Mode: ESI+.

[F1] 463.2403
86.097 100 C5H12N+
213.087 19 C9H13N2O4+
195.076 17 C9H11N2O3+
129.102 16 C6H13N2O+
233.151 14
140.070 11 C7H10NO2+
215.139 11 C10H19N2O3+
84.081 10 C5H10N+
84.044 9 C4H6NO+
102.055 8 C4H8NO2+
74.060 8 C3H8NO+
167.082 8 C8H11N2O2+
326.170 8 C15H24N3O5+
120.066 5 C4H10NO3+
187.144 4 C9H19N2O2+
185.092 4 C8H13N2O3+
427.219 4 C19H31N4O7+
231.098 4 C9H15N2O5+
-> Ion C19H35N4O9+, likely [M+H]+ of C19H34N4O9; structure open. Class: Polypeptides. (p = 0.87). tR 46 s.
Ranked candidates for C19H34N4O9 [M+H]+: CC(C)CC(NC(=O)C(CCC(=O)O)NC(=O)C(N)C(C)O)C(=O)NC(C(=O)O)C(C)O (in silico): 0.08 | CCC(C)C(NC(=O)C(CCC(=O)O)NC(=O)C(N)C(C)O)C(=O)NC(C(=O)O)C(C)O (in silico): 0.04 | not listed: 0.88

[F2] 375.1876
216.098 100 C8H14N3O4+
102.055 99 C4H8NO2+
244.093 67 C9H14N3O5+
87.055 64 C3H7N2O+
226.083 60 C9H12N3O4+
86.097 57 C5H12N+
199.071 49 C8H11N2O4+
84.045 39 C4H6NO+
181.061 38 C8H9N2O3+
185.056 32 C7H9N2O4+
157.061 31 C6H9N2O3+
132.102 30 C6H14NO2+
171.077 27 C7H11N2O3+
243.134 25 C11H19N2O4+
277.118 23 C14H17N2O4+
209.056 22
197.129 20 C10H17N2O2+
341.134 19
-> Tentatively Asn-Glu-Ile, CCC(C)C(NC(=O)C(CCC(=O)O)NC(=O)C(N)CC(N)=O)C(=O)O or a related isomer (C15H26N4O7, [M+H]+). (p = 0.50). tR 47 s.
Ranked candidates for C15H26N4O7 [M+H]+: Asn-Glu-Ile, CCC(C)C(NC(=O)C(CCC(=O)O)NC(=O)C(N)CC(N)=O)C(=O)O: 0.07 | Asn-Glu-Leu, CC(C)CC(NC(=O)C(CCC(=O)O)NC(=O)C(N)CC(N)=O)C(=O)O: 0.06 | not listed: 0.87

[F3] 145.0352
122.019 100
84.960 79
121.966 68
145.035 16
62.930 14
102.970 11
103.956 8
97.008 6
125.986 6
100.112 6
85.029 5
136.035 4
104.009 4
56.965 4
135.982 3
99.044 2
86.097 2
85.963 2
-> By mass alone: 85.029 C4H5O2+. No confident formula. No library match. tR 47 s.

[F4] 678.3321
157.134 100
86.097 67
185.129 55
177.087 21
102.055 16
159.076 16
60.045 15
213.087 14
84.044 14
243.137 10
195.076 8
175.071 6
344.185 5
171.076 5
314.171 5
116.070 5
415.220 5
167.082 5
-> By mass alone: 171.076 C7H11N2O3+, 159.076 C6H11N2O3+, 157.134 C8H17N2O+, 102.055 C4H8NO2+, 86.097 C5H12N+, 84.044 C4H6NO+, 60.045 C2H6NO+. Possible markers: 86.097 (leucine or isoleucine immonium). No confident formula. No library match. tR 50 s.

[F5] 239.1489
89.060 100 C4H9O2+ from *CCOCCO
133.086 34 C6H13O3+ from *CCOCCOCCO
192.102 12
132.081 8
239.149 4 precursor
193.105 3
177.112 3
130.086 2
151.097 2
195.123 2
-> Likely pentaethylene glycol, OCCOCCOCCOCCOCCO (C10H22O6, [M+H]+). Class: Organooxygen compounds. (p = 0.83). tR 51 s.
Ranked candidates for C10H22O6 [M+H]+: pentaethylene glycol, OCCOCCOCCOCCOCCO: 0.83 | not listed: 0.17

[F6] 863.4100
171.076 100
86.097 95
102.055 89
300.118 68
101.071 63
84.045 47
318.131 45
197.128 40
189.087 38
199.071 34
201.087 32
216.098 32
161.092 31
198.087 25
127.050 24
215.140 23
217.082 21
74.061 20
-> By mass alone: 171.076 C7H11N2O3+, 161.092 C6H13N2O3+, 127.050 C5H7N2O2+, 102.055 C4H8NO2+, 101.071 C4H9N2O+, 86.097 C5H12N+, 84.045 C4H6NO+, 74.061 C3H8NO+. Possible markers: 86.097 (leucine or isoleucine immonium), 84.045 (glutamate or glutamine fragment). No confident formula. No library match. tR 52 s.

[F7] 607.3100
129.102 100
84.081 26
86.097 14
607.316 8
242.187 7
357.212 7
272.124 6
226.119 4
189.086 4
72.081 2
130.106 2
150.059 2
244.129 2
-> By mass alone: 129.102 C6H13N2O+, 86.097 C5H12N+, 84.081 C5H10N+. Possible markers: 84.081 (lysine or pipecolate immonium). No confident formula. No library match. tR 54 s.

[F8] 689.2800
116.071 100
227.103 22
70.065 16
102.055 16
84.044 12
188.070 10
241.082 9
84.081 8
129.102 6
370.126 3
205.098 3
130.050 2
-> By mass alone: 129.102 C6H13N2O+, 116.071 C5H10NO2+, 102.055 C4H8NO2+, 84.081 C5H10N+, 84.044 C4H6NO+, 70.065 C4H8N+. Possible markers: 70.065 (proline immonium). No confident formula. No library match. tR 54 s.

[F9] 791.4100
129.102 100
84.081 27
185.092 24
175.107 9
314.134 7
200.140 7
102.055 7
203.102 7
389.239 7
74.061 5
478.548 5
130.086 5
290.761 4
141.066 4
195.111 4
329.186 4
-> By mass alone: 129.102 C6H13N2O+, 102.055 C4H8NO2+, 84.081 C5H10N+. Possible markers: 84.081 (lysine or pipecolate immonium). No confident formula. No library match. tR 56 s.

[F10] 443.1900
443.190 100 precursor
346.138 38 C15H21N3NaO5+
74.060 22 C3H8NO+
188.071 17 C11H10NO2+
136.076 15 C8H10NO+
129.102 14 C6H13N2O+
72.081 14 C4H10N+
84.044 13 C4H6NO+
86.097 9 C5H12N+
84.081 9 C5H10N+
249.085 7 C10H14N2NaO4+
70.066 7 C4H8N+
205.098 6 C11H13N2O2+
231.074 6 C10H12N2NaO3+
110.071 5 C5H8N3+
137.079 5
329.869 4
116.071 4 C5H10NO2+
-> Ion C20H28N4NaO6+, likely [M+Na]+ of C20H28N4O6; structure open. This ion alone may not settle the call. (p = 0.82). tR 56 s.

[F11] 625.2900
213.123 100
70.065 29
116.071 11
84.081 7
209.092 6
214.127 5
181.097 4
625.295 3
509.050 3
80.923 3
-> By mass alone: 116.071 C5H10NO2+, 84.081 C5H10N+, 70.065 C4H8N+. Possible markers: 70.065 (proline immonium). Candidate ion formulas, none certain: C37H41N2O7+ (82% of fragment height). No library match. tR 57 s.

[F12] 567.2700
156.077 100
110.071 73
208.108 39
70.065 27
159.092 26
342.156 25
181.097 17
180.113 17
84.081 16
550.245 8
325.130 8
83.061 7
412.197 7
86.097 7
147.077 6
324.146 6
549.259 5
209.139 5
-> By mass alone: 159.092 C10H11N2+, 156.077 C6H10N3O2+, 147.077 C5H11N2O3+, 110.071 C5H8N3+, 86.097 C5H12N+, 84.081 C5H10N+, 83.061 C4H7N2+, 70.065 C4H8N+. Possible markers: 159.092 (tryptophan immonium), 110.071 (histidine immonium), 84.081 (lysine or pipecolate immonium). Candidate ion formulas, none certain: C32H35N6O4+ (95% of fragment height). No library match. tR 57 s.

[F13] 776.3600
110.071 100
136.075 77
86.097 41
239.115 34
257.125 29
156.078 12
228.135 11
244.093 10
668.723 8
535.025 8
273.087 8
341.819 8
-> By mass alone: 136.075 C8H10NO+, 110.071 C5H8N3+, 86.097 C5H12N+. Possible markers: 136.075 (tyrosine immonium), 110.071 (histidine immonium), 86.097 (leucine or isoleucine immonium). No confident formula. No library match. tR 59 s.

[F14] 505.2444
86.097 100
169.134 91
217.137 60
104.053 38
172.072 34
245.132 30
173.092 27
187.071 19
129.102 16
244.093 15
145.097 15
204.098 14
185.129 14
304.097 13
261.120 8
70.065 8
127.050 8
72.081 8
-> By mass alone: 173.092 C7H13N2O3+, 172.072 C6H10N3O3+, 169.134 C9H17N2O+, 145.097 C6H13N2O2+, 129.102 C6H13N2O+, 127.050 C5H7N2O2+, 86.097 C5H12N+, 72.081 C4H10N+, 70.065 C4H8N+. Possible markers: 86.097 (leucine or isoleucine immonium). No confident formula. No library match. tR 60 s.

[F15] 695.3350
116.071 100 C5H10NO2+
126.055 91 C6H8NO2+
187.144 65 C9H19N2O2+
204.087 52 C8H14NO5+
186.076 45 C8H12NO4+
215.138 31 C10H19N2O3+
138.055 27 C7H8NO2+
366.139 24 C14H24NO10+
144.066 23 C6H10NO3+
84.044 21 C4H6NO+
330.204 10
60.045 9 C2H6NO+
70.065 5 C4H8N+
168.065 5 C8H10NO3+
98.060 4 C5H8NO+
101.071 3
86.097 3
127.039 3
-> Ion formula probably C29H51N4O15+. (p = 0.75). tR 61 s.

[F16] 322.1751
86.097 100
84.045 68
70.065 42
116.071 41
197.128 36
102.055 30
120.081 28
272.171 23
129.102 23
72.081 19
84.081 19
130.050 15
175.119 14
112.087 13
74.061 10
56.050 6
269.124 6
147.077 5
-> By mass alone: 147.077 C5H11N2O3+, 130.050 C5H8NO3+, 129.102 C6H13N2O+, 120.081 C8H10N+, 116.071 C5H10NO2+, 112.087 C5H10N3+, 102.055 C4H8NO2+, 86.097 C5H12N+, 84.081 C5H10N+, 84.045 C4H6NO+, 74.061 C3H8NO+, 72.081 C4H10N+, 70.065 C4H8N+, 56.050 C3H6N+. Possible markers: 120.081 (phenylalanine immonium), 86.097 (leucine or isoleucine immonium), 84.081 (lysine or pipecolate immonium). Candidate ion formulas, none certain: C16H24N3O4+ (86% of fragment height). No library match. tR 64 s.

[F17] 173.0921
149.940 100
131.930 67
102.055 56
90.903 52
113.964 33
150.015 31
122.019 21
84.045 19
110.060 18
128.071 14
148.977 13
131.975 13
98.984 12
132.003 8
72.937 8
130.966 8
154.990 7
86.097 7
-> Ion C7H13N2O3+, likely [M+H]+ of C7H12N2O3; structure open. Some main peaks are unassigned, so the spectrum may be mixed. tR 64 s.

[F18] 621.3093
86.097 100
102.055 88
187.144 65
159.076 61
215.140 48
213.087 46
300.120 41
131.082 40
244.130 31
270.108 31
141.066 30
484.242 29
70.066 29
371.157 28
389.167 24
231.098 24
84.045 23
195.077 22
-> By mass alone: 159.076 C6H11N2O3+, 141.066 C6H9N2O2+, 131.082 C5H11N2O2+, 102.055 C4H8NO2+, 86.097 C5H12N+, 84.045 C4H6NO+, 70.066 C4H8N+. Possible markers: 86.097 (leucine or isoleucine immonium), 84.045 (glutamate or glutamine fragment), 70.066 (proline immonium). No confident formula. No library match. tR 65 s.

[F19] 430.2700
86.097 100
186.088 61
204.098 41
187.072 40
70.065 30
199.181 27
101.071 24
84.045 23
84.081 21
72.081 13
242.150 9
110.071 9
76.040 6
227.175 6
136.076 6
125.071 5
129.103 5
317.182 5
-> Candidate ion formulas, none certain: C24H36N3O4+ (97% of fragment height). The first would be C24H35N3O4 as [M+H]+. Assuming C24H36N3O4+: assigned ions: 242.150 C11H20N3O3+, 227.175 C12H23N2O2+, 204.098 C7H14N3O4+, 199.181 C11H23N2O+, 187.072 C7H11N2O4+, 186.088 C7H12N3O3+, 136.076 C8H10NO+, 129.103 C6H13N2O+, 125.071 C6H9N2O+, 110.071 C5H8N3+, 101.071 C4H9N2O+, 86.097 C5H12N+, 84.081 C5H10N+, 84.045 C4H6NO+, 76.040 C2H6NO2+, 72.081 C4H10N+, 70.065 C4H8N+. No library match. tR 67 s.

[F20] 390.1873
132.102 100 C6H14NO2+
86.097 91 C5H12N+
84.045 76 C4H6NO+
102.055 36 C4H8NO2+
241.082 31 C10H13N2O5+
195.076 28 C9H11N2O3+
213.087 24 C9H13N2O4+
231.098 23 C9H15N2O5+
167.082 17 C8H11N2O2+
70.065 16 C4H8N+
243.134 14 C11H19N2O4+
129.066 13 C5H9N2O2+
259.093 9 C10H15N2O6+
197.128 8 C10H17N2O2+
129.102 8 C6H13N2O+
136.076 7 C8H10NO+
110.071 7 C5H8N3+
130.050 7 C5H8NO3+
-> Tentatively Glu-Glu-Leu, CC(C)CC(NC(=O)C(CCC(=O)O)NC(=O)C(N)CCC(=O)O)C(=O)O or a related isomer (C16H27N3O8, [M+H]+). Class: Polypeptides. (p = 0.52). tR 68 s.
Ranked candidates for C16H27N3O8 [M+H]+: Glu-Glu-Leu, CC(C)CC(NC(=O)C(CCC(=O)O)NC(=O)C(N)CCC(=O)O)C(=O)O: 0.34 | Glu-Glu-Ile, CCC(C)C(NC(=O)C(CCC(=O)O)NC(=O)C(N)CCC(=O)O)C(=O)O: 0.10 | not listed: 0.56

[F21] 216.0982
60.045 100 C2H6NO+
105.066 86 C3H9N2O2+
84.044 14 C4H6NO+
164.034 13
151.937 13
133.926 11
181.061 10 C8H9N2O3+
86.097 9 C5H12N+
126.055 6 C6H8NO2+
88.039 5 C3H6NO2+
174.954 5
140.034 5 C6H6NO3+
74.097 3
101.071 3
182.045 3
124.112 2
-> Ion C8H14N3O4+, likely [M+H]+ of C8H13N3O4; structure open. Class: Carboxylic acids and derivatives. (p = 0.82). tR 69 s.

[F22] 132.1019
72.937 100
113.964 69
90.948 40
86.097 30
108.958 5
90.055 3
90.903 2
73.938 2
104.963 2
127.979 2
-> Composition C6H14NO2+; not identified further. Some main peaks are unassigned, so the spectrum may be mixed. tR 73 s.

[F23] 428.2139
101.071 100 C4H9N2O+
311.135 59 C13H19N4O5+
84.045 51 C4H6NO+
183.077 50 C8H11N2O3+
183.113 49 C9H15N2O2+
155.082 40 C7H11N2O2+
229.118 32 C10H17N2O4+
200.103 21 C8H14N3O3+
228.134 20 C10H18N3O3+
72.081 19 C4H10N+
118.086 18 C5H12NO2+
129.066 15 C5H9N2O2+
86.097 12 C5H12N+
70.065 8 C4H8N+
283.139 8 C12H19N4O4+
246.144 6 C10H20N3O4+
165.067 5 C8H9N2O2+
229.155 5 C11H21N2O3+
-> Ion C18H30N5O7+, likely [M+H]+ of C18H29N5O7; structure open. (p = 0.90). tR 79 s.
Ranked candidates for C18H29N5O7 [M+H]+: CC(NC(=O)C1CCC(=O)N1)C(=O)NC(CCC(N)=O)C(=O)NC(C(=O)O)C(C)C (in silico): 0.15 | not listed: 0.85

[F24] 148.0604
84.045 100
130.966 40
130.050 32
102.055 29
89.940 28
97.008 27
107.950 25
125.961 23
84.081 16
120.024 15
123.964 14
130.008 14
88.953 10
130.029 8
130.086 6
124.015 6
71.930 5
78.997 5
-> Tentatively glutamic acid, NC(CCC(=O)O)C(=O)O or a related isomer (C5H9NO4, [M+H]+). tR 80 s.

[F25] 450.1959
351.128 100 C13H20N4NaO6+
450.196 94 precursor
70.065 31 C4H8N+
169.059 16 C5H10N2NaO3+
74.060 14 C3H8NO+
116.071 14 C5H10NO2+
189.088 10 C10H14NaO2+
306.107 8 C12H17N3NaO5+
86.097 8 C5H12N+
334.100 8 C13H17N3NaO6+
271.126 7 C10H20N2NaO5+
217.082 7 C8H13N2O5+
233.151 6 C13H22NaO2+
173.092 6 C7H13N2O3+
152.032 5 C5H7NNaO3+
72.081 5 C4H10N+
84.045 5 C4H6NO+
123.052 5
-> Ion C18H29N5NaO7+, likely [M+Na]+ of C18H29N5O7; structure open. This ion alone may not settle the call. (p = 0.83). tR 81 s.

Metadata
Sample origin: Mus musculus
Mass spectrometer: Q Exactive
Preparation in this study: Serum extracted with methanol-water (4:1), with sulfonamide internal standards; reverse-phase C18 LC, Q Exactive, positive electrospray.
Run details: strain: C57BL/6N; treatment: control (no sleep deprivation); health: healthy; method: C18 reverse phase, positive mode, Q Exactive; extract: methanol-water (4:1); material: serum
Study: ONR Primary - plasma
Keywords: sleep, GNPS, plasma, metabolomics
